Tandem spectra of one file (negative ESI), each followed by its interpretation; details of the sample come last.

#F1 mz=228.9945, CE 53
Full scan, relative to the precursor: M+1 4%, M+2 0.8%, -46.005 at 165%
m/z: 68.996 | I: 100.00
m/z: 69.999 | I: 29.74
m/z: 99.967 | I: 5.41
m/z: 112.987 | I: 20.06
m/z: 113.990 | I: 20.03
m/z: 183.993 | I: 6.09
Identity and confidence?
Ion formula C4H3F6O4-; adduct and structure open. Likely class: Organooxygen compounds. A better scan would help confirm this. Retention 3.5 min.
Peaks:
  68.996 = CF3- (C3H3F3O4 lost)

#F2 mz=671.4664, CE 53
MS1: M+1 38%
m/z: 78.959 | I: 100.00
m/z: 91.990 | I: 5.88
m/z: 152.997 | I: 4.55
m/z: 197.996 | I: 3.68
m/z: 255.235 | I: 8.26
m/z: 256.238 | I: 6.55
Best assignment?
Likely formula C37H69O8P ([M-H]-, ion C37H68O8P-). Likely class: Glycerophospholipids. Retention 3.6 min.
Peaks:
  78.959 = O3P-

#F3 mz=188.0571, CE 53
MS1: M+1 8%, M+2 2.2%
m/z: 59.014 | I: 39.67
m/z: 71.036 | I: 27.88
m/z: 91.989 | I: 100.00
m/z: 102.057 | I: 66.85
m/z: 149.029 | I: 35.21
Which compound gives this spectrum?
Tentative composition C7H10NO5-. A better scan would help confirm this. Retention 3.8 min.

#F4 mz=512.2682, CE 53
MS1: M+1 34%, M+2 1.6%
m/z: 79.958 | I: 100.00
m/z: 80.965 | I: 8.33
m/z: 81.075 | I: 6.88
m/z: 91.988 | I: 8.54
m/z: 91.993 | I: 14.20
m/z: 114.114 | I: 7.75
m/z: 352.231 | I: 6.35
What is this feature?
Likely formula C26H43NO7S ([M-H]-, ion C26H42NO7S-). Likely class: Steroids and steroid derivatives. A better scan would help confirm this. Retention 3.8 min.
Peaks:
  80.965 = HO3S-
  352.231 = C20H34NO2S- (C6H8O5 lost)
Possible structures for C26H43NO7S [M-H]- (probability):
  CC(C=CC(=O)NCCS(=O)(=O)O)C1CCC2C3C(O)C(O)C4CC(O)CCC4(C)C3CCC12C 0.12
  CC(CCC(=O)NCCS(=O)(=O)O)C1CCC2C3C(O)C=C4CC(O)CCC4(C)C3CC(O)C12C (in silico) 0.03
  not listed 0.85

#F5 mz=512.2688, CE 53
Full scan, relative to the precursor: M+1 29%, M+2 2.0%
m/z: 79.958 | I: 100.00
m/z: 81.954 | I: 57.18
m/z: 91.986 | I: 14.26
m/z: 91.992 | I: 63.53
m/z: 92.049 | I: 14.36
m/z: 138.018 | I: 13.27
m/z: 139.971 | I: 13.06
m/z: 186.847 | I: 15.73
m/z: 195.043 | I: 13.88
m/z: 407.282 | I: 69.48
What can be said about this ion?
Tentative composition C26H42NO7S-. A better scan would help confirm this. Retention 4.1 min.

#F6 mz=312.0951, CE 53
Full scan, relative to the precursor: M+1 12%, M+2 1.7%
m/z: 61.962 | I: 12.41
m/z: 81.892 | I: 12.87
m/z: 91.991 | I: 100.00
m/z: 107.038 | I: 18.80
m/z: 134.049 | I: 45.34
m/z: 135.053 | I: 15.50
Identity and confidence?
Tentatively Adenosine, Nc1ncnc2c1ncn2C1OC(CO)C(O)C1O or a related isomer (C10H13N5O4, [M+HCOO]-). A better scan would help confirm this. Retention 4.4 min.
Peaks:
  107.038 = C6H5NO-•
  134.049 = C7H6N2O-•
Possible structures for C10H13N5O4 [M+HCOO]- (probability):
  Adenosine, Nc1ncnc2c1ncn2C1OC(CO)C(O)C1O 0.44
  5-[(6-aminopurin-9-yl)methyl]oxolane-2,3,4-triol, Nc1ncnc2c1ncn2CC1OC(O)C(O)C1O 0.03
  not listed 0.53

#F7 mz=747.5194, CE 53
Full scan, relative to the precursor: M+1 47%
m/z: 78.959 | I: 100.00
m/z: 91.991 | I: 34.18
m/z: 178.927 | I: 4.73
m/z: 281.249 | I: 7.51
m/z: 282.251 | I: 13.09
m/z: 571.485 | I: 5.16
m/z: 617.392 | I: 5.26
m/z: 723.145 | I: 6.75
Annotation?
Likely the lipid PA 36:1 (C39H75O8P, [M+HCOO]-). A better scan would help confirm this. Retention 4.4 min.
Peaks:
  78.959 = O3P-
  281.249 = C18H33O2-

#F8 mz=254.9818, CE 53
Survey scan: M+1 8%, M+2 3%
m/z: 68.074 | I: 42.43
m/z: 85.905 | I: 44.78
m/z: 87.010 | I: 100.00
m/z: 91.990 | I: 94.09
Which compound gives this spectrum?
Tentatively Ascorbic Acid 2-Sulfate, O=S(=O)(O)Oc1c(O)oc(C(O)CO)c1O or a related isomer (C6H8O9S, [M-H]-). A better scan would help confirm this. Retention 4.4 min.
Peaks:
  87.010 = C3H3O3- (C3H4O6S lost)
Possible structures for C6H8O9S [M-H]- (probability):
  Ascorbic Acid 2-Sulfate, O=S(=O)(O)Oc1c(O)oc(C(O)CO)c1O 0.37
  not listed 0.63

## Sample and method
Source: Mus musculus
Mass spectrometer: Thermo Q Exactive Orbitrap
Treatment: intracerebroventricular leptin
Dose: 3 µg per mouse
Material: duodenum intestinal content
Time: 4 h after injection
Sample: treatment group: Leptin; chromatography: HILIC; Merck SeQuant ZIC-HILIC (150 x 2.1 mm, 5 µm)
Project: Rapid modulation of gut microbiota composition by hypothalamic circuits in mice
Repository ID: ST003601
